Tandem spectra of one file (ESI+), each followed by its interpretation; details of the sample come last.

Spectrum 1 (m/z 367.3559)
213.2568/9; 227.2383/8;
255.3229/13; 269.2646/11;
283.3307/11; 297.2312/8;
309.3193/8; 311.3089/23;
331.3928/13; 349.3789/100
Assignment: Tentative composition C24H47O2+. Some main peaks are unassigned, so the spectrum may be mixed. RT = 2498 s

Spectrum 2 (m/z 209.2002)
100.1115/3 = C6H14N+; 139.1225/2 = C8H15N2+;
149.0228/1; 153.1382/1 = C9H17N2+;
182.1899/3 = C12H24N+; 209.2005/100 = C13H25N2+ precursor
Assignment: Ion C13H25N2+, likely [M+H]+ of C13H24N2; structure open. RT = 2499 s

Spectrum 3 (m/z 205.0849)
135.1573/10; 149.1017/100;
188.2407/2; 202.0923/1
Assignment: Tentative composition C12H13O3+. Some main peaks are unassigned, so the spectrum may be mixed. RT = 2503 s

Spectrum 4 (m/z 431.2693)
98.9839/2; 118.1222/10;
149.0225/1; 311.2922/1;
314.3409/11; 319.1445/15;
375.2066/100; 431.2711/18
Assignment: Neutral losses: C4H8 to 375.2066. Small ions: 118.1222 C6H16NO+. Formula: undetermined. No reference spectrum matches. RT = 2508 s

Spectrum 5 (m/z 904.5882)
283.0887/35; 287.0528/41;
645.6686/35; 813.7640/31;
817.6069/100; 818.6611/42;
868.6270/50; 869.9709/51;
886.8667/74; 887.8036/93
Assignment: Tentative composition C47H87NO13P+. A better scan would help confirm this. Some main peaks are unassigned, so the spectrum may be mixed. RT = 2515 s

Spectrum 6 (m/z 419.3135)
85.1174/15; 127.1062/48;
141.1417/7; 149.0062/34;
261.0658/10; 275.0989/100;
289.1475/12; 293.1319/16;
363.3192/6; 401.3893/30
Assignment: Tentative composition C26H43O4+. Some main peaks are unassigned, so the spectrum may be mixed. RT = 2516 s

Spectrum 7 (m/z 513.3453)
401.2223/13 = C24H34O3P+; 457.2845/100 = C28H42O3P+;
513.3469/33 = C32H50O3P+ precursor
Assignment: Tentative composition C32H50O3P+. RT = 2528 s.
Possible structures for C32H49O3P [M+H]+ (probability): CC(C)COp1oc2c(C(C)(C)C)cc(C(C)(C)C)cc2c2cc(C(C)(C)C)cc(C(C)(C)C)c2o1 0.12; CCCCOp1oc2c(C(C)(C)C)cc(C(C)(C)C)cc2c2cc(C(C)(C)C)cc(C(C)(C)C)c2o1 (in silico) 0.08; CC(C)COp1oc2c(CC(C)C)cc(CC(C)C)cc2c2cc(CC(C)C)cc(CC(C)C)c2o1 0.04; not listed 0.76

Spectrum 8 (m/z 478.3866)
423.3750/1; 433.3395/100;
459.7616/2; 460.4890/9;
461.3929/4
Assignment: Tentative composition C29H52NO4+. A better scan would help confirm this. RT = 2531 s

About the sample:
Source: Homo sapiens
MS platform: LTQ Orbitrap Velos
Run details: method: lipidomics, positive mode, HSS T3 column, LTQ Orbitrap Velos; time: 12 h; extract: MPLEx chloroform phase (lipids); treatment: icMERS-CoV infection; material: primary human microvascular endothelial cells
Project: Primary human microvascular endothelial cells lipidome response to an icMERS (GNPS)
Tags: omics, lipidomics, MERS-CoV
